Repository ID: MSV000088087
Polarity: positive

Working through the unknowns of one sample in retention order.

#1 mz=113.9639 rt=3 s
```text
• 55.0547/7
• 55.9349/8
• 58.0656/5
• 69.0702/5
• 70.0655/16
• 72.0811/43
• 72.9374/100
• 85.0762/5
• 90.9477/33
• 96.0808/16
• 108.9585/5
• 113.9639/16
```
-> Reads as iron adduct ion (FeC2H4NO+). A better scan would help confirm this. Confidence 0.95.

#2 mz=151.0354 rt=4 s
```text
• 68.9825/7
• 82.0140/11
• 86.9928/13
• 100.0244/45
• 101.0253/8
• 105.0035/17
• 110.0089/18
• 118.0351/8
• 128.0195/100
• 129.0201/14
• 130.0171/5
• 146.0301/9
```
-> Reads as magnesium adduct ion (MgC5H7N2O2+). Confidence 0.79.

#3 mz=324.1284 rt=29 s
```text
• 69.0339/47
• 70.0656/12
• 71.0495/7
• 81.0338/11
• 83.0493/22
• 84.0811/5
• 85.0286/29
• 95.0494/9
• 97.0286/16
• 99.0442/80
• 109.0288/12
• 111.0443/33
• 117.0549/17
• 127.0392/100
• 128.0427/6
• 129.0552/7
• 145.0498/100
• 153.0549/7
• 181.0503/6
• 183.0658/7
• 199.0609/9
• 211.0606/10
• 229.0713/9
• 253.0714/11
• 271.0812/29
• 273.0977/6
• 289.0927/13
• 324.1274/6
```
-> Ion C12H22NO9+, likely [M+NH4]+ of C12H18O9; structure open. Confidence 0.78.
Annotated peaks: 69.0339 C4H5O+ | 71.0495 C4H7O+ | 81.0338 C5H5O+ | 83.0493 C5H7O+ | 85.0286 C4H5O2+ | 95.0494 C6H7O+ | 97.0286 C5H5O2+ | 99.0442 C5H7O2+ | 109.0288 C6H5O2+ | 111.0443 C6H7O2+ | 117.0549 C5H9O3+ | 127.0392 C6H7O3+ | 129.0552 C6H9O3+ | 145.0498 C6H9O4+ | 153.0549 C8H9O3+ | 181.0503 C9H9O4+ | 183.0658 C9H11O4+ | 199.0609 C9H11O5+ | 211.0606 C10H11O5+ | 229.0713 C10H13O6+ (C2H9NO3 lost) | 253.0714 C12H13O6+ (H9NO3 lost) | 271.0812 C12H15O7+ (2 H2O + NH3 lost) | 289.0927 C12H17O8+ (H2O + NH3 lost) | 324.1274 C12H22NO9+ precursor

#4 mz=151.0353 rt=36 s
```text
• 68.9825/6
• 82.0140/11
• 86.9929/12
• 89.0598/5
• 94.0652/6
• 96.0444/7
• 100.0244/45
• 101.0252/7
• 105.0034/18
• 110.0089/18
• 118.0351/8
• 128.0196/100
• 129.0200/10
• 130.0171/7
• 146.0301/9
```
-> Reads as magnesium adduct ion (MgC5H7N2O2+). Confidence 0.79.

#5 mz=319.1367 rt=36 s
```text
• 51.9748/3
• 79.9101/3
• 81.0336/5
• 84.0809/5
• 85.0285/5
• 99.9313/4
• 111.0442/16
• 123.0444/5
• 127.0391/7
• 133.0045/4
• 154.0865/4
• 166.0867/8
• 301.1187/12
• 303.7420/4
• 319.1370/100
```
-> Low-mass fragments fit 166.0867 C9H12NO2+, 154.0865 C8H12NO2+, 127.0391 C6H7O3+, 123.0444 C7H7O2+, 111.0442 C6H7O2+, 85.0285 C4H5O2+, 84.0809 C5H10N+, 81.0336 C5H5O+.

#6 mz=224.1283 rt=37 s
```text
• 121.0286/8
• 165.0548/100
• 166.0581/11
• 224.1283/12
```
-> Ion C12H18NO3+, likely [M]+ of C12H18NO3; structure open. Likely class: Benzene and substituted derivatives. Confidence 0.78.
Annotated peaks: 121.0286 C7H5O2+ | 165.0548 C9H9O3+ (C3H9N lost) | 224.1283 C12H18NO3+ precursor
Possible structures for C12H18NO3 [M]+ (probability): 4-Hydroxybenzoylcholine, C[N+](C)(C)CCOC(=O)c1ccc(O)cc1: 31% | other: 69%

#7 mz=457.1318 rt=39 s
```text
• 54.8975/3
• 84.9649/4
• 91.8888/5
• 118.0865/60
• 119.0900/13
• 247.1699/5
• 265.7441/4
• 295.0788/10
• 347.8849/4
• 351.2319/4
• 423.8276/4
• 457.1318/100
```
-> Tentative composition C18H26NaO12+. A better scan would help confirm this.

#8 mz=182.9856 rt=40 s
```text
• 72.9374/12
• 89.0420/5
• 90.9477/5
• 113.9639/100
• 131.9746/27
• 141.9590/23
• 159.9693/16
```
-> Likely inorganic or metal-containing ion. Confidence 0.80.

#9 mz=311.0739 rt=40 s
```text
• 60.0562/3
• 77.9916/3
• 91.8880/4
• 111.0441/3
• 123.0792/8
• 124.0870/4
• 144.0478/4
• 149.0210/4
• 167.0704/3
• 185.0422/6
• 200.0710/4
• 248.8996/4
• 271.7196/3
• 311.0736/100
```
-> Tentative composition C12H16NaO8+. A better scan would help confirm this. Confidence 0.78.
Annotated peaks: 111.0441 C6H7O2+ | 123.0792 C6H12NaO+ | 149.0210 C6H6NaO3+ | 167.0704 C9H11O3+ | 185.0422 C6H10NaO5+ | 311.0736 C12H16NaO8+ precursor

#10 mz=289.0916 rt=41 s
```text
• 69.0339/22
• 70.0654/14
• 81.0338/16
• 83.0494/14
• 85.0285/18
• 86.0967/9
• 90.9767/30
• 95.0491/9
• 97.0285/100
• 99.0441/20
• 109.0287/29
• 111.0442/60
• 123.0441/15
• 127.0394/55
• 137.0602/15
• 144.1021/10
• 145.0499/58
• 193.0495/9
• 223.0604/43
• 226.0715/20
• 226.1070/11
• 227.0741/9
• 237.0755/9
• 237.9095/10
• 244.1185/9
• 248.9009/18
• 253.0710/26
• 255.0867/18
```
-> The ion at 145.0499 would be the monomer if this is a proton-bound dimer. Losses from the precursor: 2 H2O to 253.0710, C6H10O5 to 127.0394, C6H12O6 to 109.0287. Low-mass fragments fit 145.0499 C6H9O4+, 137.0602 C8H9O2+, 127.0394 C6H7O3+, 123.0441 C7H7O2+, 111.0442 C6H7O2+, 109.0287 C6H5O2+, 99.0441 C5H7O2+, 97.0285 C5H5O2+, 95.0491 C6H7O+, 86.0967 C5H12N+, 85.0285 C4H5O2+, 83.0494 C5H7O+, 81.0338 C5H5O+, 70.0654 C4H8N+, 69.0339 C4H5O+.

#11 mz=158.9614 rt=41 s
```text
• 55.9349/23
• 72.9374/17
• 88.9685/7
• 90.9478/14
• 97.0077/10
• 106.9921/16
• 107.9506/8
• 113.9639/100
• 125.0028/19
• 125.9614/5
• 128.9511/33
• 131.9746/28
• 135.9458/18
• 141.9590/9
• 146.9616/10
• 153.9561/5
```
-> Likely inorganic or metal-containing ion. Confidence 0.80.

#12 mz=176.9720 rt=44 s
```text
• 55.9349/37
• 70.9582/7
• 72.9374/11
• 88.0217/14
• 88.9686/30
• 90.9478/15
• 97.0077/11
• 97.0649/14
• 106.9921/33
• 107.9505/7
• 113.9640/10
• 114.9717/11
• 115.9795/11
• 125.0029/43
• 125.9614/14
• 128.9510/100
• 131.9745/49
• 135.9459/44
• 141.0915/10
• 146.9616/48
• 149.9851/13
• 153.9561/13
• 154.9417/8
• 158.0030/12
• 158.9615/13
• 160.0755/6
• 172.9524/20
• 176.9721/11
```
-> Likely inorganic or metal-containing ion. Confidence 0.80.

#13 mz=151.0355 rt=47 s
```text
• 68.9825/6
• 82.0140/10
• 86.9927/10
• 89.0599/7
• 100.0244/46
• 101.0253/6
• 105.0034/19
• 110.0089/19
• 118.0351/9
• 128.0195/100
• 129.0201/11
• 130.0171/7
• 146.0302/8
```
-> Reads as magnesium adduct ion (MgC5H7N2O2+). Confidence 0.79.

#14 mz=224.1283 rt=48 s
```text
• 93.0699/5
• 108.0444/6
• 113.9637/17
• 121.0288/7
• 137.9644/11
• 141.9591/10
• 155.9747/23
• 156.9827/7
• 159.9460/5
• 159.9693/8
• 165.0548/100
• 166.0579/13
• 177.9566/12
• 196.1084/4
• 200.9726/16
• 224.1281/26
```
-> The ion is C12H18NO3+.

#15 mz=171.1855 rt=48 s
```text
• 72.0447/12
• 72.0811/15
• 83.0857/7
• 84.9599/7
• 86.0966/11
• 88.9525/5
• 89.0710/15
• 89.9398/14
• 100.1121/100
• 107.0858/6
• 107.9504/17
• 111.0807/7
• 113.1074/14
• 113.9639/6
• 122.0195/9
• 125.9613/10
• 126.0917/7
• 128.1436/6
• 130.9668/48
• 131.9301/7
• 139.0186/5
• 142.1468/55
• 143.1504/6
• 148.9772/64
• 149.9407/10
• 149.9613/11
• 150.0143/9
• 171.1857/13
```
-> Ion C10H23N2+, likely [M+H]+ of C10H22N2; structure open. A better scan would help confirm this. Confidence 0.83.
Annotated peaks: 72.0811 C4H10N+ (C6H13N lost) | 83.0857 C6H11+ (C4H12N2 lost) | 86.0966 C5H12N+ (C5H11N lost) | 100.1121 C6H14N+ (C4H9N lost) | 113.1074 C6H13N2+ (C4H10 lost) | 128.1436 C8H18N+ (C2H5N lost) | 171.1857 C10H23N2+ precursor
Possible structures for C10H22N2 [M+H]+ (probability): N,N,N',N'-tetraethylethene-1,2-diamine, CCN(C=CN(CC)CC)CC: 16% | other: 84%
